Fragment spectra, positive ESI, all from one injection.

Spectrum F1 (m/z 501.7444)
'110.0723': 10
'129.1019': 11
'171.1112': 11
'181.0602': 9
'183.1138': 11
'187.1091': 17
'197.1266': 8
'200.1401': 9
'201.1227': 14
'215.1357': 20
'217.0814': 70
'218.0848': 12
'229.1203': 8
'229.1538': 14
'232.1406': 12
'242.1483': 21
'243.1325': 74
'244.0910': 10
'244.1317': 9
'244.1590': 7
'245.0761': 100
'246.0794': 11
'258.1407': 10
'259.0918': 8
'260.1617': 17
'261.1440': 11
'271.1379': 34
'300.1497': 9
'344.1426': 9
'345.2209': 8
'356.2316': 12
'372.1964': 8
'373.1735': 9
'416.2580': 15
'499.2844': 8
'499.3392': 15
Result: Small ions: 129.1019 C6H13N2O+. Elutes at 195 s.

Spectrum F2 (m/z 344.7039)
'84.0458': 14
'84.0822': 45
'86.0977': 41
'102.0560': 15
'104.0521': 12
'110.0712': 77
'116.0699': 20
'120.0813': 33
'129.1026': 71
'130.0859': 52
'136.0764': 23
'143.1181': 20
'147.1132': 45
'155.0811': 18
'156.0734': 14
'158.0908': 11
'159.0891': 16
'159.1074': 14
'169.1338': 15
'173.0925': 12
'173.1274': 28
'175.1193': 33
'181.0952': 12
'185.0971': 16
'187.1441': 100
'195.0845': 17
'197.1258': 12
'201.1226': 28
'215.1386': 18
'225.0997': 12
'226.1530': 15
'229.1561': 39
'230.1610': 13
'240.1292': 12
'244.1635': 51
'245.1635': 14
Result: Small ions: 143.1181 C7H15N2O+, 130.0859 C6H12NO2+, 129.1026 C6H13N2O+, 120.0813 C8H10N+, 116.0699 C5H10NO2+, 110.0712 C5H8N3+. Elutes at 208 s.

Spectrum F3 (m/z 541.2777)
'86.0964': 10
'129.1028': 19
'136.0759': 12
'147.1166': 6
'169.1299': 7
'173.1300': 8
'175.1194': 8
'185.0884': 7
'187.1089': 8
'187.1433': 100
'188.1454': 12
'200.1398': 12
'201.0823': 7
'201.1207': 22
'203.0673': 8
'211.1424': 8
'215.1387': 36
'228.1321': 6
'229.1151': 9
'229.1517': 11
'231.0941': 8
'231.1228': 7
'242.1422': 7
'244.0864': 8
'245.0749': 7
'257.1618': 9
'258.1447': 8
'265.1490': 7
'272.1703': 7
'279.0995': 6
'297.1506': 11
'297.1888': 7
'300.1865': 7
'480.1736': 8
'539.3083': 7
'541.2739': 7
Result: Small ions: 147.1166 C11H15+, 136.0759 C8H10NO+, 86.0964 C5H12N+. Elutes at 206 s.

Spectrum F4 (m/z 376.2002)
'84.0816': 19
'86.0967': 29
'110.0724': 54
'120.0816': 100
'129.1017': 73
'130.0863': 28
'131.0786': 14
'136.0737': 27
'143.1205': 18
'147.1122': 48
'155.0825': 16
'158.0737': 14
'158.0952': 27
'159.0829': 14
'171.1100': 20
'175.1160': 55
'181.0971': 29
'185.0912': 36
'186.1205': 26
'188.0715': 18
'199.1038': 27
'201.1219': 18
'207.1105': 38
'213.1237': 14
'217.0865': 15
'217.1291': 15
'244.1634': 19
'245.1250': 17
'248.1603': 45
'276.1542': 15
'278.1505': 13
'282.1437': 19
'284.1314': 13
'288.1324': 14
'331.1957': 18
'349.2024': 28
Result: Small ions: 147.1122 C6H15N2O2+, 130.0863 C6H12NO2+, 86.0967 C5H12N+. Elutes at 194 s.

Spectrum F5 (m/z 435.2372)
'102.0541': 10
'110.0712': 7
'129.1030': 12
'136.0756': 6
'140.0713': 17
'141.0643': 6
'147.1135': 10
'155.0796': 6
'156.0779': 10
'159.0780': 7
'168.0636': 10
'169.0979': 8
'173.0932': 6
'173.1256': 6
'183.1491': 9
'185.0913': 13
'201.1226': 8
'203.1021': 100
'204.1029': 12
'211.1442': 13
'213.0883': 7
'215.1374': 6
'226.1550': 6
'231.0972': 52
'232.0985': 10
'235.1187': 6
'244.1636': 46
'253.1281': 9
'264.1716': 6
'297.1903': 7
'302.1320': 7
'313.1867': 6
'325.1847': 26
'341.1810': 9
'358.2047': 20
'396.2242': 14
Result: Likely magnesium adduct ion: MgC15H38N3O8Na+. Confidence 0.59. Elutes at 194 s.

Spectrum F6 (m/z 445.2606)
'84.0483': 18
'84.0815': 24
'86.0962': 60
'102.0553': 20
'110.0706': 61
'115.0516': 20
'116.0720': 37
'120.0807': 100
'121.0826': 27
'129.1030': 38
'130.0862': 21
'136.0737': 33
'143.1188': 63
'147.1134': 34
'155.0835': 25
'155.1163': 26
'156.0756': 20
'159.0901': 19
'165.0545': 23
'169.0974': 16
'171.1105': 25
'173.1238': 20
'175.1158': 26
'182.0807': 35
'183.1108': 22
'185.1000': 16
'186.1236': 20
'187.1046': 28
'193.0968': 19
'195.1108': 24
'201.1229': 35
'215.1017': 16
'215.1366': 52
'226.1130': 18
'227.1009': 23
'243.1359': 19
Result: Best ion formula, uncertain: C20H37N4O7+. This scan alone may not settle the call. Confidence 0.69. Elutes at 207 s.
Peak assignments: 84.0815: C5H10N+ | 86.0962: C5H12N+ | 102.0553: C4H8NO2+ | 110.0706: C5H8N3+ | 120.0807: C8H10N+ | 129.1030: C6H13N2O+ | 130.0862: C6H12NO2+ | 147.1134: C6H15N2O2+ | 156.0756: C6H10N3O2+ | 165.0545: C9H9O3+ | 169.0974: C8H13N2O2+ | 182.0807: C9H12NO3+ | 186.1236: C8H16N3O2+ | 193.0968: C10H13N2O2+ | 201.1229: C9H17N2O3+ | 215.1017: C9H15N2O4+ | 243.1359: C14H17N3O+•

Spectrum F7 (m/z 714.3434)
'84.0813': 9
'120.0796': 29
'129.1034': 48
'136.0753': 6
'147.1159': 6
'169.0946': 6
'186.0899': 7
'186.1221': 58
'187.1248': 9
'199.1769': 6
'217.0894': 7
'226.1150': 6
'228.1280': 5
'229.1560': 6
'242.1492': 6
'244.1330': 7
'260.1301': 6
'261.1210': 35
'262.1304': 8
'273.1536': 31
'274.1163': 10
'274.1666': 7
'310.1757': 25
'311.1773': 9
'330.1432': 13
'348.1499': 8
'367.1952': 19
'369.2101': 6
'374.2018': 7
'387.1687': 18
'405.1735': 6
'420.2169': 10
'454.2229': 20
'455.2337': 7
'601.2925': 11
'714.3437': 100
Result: Small ions: 147.1159 C11H15+, 136.0753 C8H10NO+, 84.0813 C5H10N+. Elutes at 216 s.

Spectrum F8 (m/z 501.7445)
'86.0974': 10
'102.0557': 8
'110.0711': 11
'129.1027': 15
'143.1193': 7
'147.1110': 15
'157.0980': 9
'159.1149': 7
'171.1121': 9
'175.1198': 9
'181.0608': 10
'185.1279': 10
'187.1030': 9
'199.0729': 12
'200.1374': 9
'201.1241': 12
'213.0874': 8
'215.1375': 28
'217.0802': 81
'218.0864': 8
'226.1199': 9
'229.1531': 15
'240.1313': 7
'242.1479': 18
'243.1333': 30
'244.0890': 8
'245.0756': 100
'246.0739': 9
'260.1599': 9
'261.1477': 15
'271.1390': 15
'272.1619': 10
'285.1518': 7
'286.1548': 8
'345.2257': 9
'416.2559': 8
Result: Small ions: 129.1027 C6H13N2O+, 110.0711 C5H8N3+. Elutes at 195 s.

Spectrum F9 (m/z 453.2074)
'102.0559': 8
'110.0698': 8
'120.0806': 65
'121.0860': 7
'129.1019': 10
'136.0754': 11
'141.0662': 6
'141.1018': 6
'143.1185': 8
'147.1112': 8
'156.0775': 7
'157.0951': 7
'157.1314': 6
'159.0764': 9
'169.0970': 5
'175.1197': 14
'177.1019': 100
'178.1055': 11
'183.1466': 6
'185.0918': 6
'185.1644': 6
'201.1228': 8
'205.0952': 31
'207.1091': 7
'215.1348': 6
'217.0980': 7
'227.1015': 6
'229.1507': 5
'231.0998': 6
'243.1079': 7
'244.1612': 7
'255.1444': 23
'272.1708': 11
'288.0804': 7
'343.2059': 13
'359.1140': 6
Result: Small ions: 169.0970 C8H13N2O2+, 159.0764 C6H11N2O3+, 141.1018 C7H13N2O+, 136.0754 C8H10NO+, 129.1019 C6H13N2O+, 120.0806 C8H10N+. Elutes at 194 s.

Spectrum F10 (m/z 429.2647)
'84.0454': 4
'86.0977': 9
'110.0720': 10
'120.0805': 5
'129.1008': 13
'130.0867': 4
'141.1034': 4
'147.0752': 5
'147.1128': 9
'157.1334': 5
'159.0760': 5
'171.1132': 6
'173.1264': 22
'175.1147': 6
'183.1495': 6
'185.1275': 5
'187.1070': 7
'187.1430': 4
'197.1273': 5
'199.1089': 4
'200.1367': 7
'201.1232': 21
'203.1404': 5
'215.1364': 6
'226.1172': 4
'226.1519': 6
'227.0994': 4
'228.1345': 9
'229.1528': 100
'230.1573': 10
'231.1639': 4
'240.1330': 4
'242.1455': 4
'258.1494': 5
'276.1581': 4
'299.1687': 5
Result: Small ions: 157.1334 C8H17N2O+, 147.1128 C6H15N2O2+. Elutes at 200 s.

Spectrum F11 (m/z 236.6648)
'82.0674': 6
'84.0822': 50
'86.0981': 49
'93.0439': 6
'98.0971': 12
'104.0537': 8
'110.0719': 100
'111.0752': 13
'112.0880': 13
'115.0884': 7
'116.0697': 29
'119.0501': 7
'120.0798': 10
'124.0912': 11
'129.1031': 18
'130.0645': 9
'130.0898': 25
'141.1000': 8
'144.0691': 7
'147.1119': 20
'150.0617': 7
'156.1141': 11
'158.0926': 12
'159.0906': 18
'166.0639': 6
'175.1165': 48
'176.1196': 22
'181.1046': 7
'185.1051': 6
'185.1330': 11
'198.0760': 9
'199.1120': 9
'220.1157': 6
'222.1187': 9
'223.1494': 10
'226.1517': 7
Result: Not annotated. Elutes at 201 s.

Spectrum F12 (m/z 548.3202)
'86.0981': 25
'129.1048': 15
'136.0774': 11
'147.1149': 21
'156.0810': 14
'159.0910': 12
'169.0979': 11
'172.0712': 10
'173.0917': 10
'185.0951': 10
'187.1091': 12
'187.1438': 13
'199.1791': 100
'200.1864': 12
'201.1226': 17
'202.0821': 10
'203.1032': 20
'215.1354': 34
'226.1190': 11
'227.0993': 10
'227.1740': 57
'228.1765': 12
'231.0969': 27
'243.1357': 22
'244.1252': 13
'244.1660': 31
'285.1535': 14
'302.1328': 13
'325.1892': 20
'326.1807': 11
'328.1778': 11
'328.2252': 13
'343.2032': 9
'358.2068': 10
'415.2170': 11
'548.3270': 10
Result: Small ions: 173.0917 C7H13N2O3+, 172.0712 C6H10N3O3+, 159.0910 C10H11N2+, 156.0810 C11H10N+. Elutes at 216 s.

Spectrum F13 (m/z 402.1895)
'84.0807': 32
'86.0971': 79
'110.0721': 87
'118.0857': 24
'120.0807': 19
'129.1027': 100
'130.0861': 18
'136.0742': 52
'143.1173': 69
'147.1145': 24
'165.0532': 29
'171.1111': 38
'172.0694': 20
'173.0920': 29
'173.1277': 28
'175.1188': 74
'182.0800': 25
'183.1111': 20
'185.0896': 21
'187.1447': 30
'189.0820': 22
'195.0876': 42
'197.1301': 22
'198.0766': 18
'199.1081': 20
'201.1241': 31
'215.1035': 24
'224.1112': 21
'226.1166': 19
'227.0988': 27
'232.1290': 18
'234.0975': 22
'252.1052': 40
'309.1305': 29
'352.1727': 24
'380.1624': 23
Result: Small ions: 173.0920 C7H13N2O3+, 130.0861 C6H12NO2+, 129.1027 C6H13N2O+, 120.0807 C8H10N+, 118.0857 C5H12NO2+, 84.0807 C5H10N+. Elutes at 196 s.

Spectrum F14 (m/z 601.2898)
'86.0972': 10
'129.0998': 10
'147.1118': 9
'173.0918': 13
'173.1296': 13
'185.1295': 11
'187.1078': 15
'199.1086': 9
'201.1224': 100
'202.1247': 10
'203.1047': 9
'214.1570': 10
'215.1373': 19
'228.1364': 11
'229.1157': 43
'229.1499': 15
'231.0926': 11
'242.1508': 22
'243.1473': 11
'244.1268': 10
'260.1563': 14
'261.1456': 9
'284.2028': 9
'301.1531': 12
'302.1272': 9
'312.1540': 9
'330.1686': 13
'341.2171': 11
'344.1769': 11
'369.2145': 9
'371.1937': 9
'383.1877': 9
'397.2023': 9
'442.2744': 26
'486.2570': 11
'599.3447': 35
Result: Small ions: 173.0918 C7H13N2O3+. Elutes at 207 s.

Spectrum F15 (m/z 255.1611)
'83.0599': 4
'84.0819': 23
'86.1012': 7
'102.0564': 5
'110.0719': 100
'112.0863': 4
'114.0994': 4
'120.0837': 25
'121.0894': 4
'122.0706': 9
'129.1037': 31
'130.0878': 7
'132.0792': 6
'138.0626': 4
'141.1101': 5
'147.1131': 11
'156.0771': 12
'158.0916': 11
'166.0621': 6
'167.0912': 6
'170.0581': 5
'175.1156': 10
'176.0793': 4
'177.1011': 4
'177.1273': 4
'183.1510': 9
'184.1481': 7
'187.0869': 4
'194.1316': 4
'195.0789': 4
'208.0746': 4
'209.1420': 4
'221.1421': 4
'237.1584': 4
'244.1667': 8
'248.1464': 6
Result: Small ions: 122.0706 C6H8N3+. Elutes at 213 s.

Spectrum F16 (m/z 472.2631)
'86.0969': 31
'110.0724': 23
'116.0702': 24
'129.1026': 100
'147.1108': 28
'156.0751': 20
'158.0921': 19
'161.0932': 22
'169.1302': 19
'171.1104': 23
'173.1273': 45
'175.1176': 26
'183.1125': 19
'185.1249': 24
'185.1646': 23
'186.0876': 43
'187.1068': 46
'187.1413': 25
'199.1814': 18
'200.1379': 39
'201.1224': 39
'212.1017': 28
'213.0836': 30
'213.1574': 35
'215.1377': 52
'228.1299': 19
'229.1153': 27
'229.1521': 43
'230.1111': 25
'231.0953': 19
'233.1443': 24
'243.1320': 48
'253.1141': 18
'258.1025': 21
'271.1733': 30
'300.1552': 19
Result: Small ions: 158.0921 C6H12N3O2+, 129.1026 C6H13N2O+, 116.0702 C5H10NO2+, 86.0969 C5H12N+. Elutes at 204 s.

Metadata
Species: Mus musculus
Instrument: maXis 4G
Study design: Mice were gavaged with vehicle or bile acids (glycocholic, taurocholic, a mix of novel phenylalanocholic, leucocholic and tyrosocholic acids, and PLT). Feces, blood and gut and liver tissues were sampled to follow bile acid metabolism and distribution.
Treatment: vehicle
Material: ileum
Extract: methanol-water (7:3)
Title: Bile acids gavage experiment
Accession: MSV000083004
